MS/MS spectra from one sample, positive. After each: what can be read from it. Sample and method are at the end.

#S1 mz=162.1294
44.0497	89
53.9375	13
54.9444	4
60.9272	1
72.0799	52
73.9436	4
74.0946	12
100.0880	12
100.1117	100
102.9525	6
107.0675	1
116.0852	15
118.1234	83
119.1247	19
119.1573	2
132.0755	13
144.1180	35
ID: Losses from the precursor: H2O to 144.1180. Low-mass fragments fit 100.1117 C6H14N+, 72.0799 C4H10N+, 44.0497 C2H6N+. No formula scored well. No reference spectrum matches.

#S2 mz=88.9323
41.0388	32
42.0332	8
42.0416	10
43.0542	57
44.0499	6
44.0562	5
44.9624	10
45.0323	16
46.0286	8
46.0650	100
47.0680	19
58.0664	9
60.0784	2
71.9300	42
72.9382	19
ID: Probably not a sample metabolite as such: iron adduct ion, FeHO2+.

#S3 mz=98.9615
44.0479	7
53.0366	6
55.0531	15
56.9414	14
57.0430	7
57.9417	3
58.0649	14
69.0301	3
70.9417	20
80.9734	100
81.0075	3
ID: Reads as inorganic or metal-containing ion.

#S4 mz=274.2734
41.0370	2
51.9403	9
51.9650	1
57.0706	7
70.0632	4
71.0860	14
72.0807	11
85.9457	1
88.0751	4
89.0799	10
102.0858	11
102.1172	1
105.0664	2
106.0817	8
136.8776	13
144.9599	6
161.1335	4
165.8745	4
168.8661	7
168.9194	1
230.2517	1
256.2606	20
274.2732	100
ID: Ion formula C16H36NO2+; adduct and structure open.

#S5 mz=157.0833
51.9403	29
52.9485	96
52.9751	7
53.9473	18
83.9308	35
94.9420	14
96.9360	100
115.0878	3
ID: Reads as inorganic or metal-containing ion.

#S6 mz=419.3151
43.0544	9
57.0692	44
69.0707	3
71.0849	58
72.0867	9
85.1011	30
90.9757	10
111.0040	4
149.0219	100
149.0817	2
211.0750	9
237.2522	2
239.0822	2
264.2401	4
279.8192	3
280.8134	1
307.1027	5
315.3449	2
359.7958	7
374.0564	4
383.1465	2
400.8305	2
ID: Ranked ion formulas (unconfirmed): C26H43O4+, score 0.82. Top candidate: [M+H]+ of C26H42O4. Under C26H43O4+: assigned ions: 149.0219 C8H5O3+, 85.1011 C6H13+, 71.0849 C5H11+, 57.0692 C4H9+, 43.0544 C3H7+. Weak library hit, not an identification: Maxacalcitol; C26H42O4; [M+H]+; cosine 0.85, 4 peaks.

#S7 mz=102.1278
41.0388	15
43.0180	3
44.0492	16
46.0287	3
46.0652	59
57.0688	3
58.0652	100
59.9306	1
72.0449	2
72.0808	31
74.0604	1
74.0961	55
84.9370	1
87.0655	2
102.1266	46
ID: [M+H]+ of C6H15N, probably Triethylamine, CCN(CC)CC.
Peak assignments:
- 102.1266 C6H16N+ precursor
- 74.0961 C4H12N+
- 72.0808 C4H10N+
- 58.0652 C3H8N+
- 46.0652 C2H8N+
- 44.0492 C2H6N+
- 41.0388 C3H5+
Chance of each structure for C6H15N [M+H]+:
- Triethylamine, CCN(CC)CC (80%)
- something else (20%)

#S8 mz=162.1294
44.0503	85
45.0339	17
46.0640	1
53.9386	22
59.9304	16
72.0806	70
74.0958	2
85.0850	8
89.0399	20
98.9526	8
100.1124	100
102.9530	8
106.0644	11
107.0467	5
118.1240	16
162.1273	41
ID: Low-mass fragments fit 72.0806 C4H10N+, 44.0503 C2H6N+. No formula scored well. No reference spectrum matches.

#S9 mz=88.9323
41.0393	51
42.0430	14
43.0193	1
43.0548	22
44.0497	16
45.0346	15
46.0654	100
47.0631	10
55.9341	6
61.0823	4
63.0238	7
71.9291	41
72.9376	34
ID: Probably not a sample metabolite as such: iron adduct ion, FeHO2+.

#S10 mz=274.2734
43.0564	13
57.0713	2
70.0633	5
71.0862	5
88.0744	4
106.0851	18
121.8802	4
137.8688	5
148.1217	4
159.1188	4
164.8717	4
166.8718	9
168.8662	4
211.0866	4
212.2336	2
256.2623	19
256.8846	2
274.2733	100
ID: Tentatively Lauryldiethanolamine, CCCCCCCCCCCCN(CCO)CCO or a related isomer (C16H35NO2, [M+H]+).

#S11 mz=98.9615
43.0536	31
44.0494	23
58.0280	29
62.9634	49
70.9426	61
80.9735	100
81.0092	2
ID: Reads as inorganic or metal-containing ion.

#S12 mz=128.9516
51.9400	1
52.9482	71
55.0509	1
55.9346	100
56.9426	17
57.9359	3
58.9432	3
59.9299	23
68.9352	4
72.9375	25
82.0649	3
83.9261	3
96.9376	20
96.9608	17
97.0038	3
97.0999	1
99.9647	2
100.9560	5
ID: Reads as inorganic or metal-containing ion.

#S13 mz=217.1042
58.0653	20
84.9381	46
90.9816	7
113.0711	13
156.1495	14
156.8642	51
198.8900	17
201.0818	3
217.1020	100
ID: Low-mass fragments fit 113.0711 C5H9N2O+, 58.0653 C3H8N+. No formula scored well. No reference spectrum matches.

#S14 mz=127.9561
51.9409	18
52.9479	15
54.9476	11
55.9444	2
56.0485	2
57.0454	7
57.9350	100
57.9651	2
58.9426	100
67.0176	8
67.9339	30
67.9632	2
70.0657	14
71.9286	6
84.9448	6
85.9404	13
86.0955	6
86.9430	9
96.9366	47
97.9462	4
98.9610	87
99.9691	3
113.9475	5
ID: Reads as inorganic or metal-containing ion.

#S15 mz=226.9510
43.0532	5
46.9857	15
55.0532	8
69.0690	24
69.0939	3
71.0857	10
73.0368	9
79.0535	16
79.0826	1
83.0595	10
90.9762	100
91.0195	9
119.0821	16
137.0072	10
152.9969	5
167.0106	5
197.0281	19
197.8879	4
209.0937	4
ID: No formula scored well. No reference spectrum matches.

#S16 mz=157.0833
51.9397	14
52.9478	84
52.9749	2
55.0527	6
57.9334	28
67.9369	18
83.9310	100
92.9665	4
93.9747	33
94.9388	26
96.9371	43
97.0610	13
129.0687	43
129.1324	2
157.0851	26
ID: Reads as inorganic or metal-containing ion.

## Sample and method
Organism: Homo sapiens
Mass spectrometer: 6545 Q-TOF LC/MS
Study: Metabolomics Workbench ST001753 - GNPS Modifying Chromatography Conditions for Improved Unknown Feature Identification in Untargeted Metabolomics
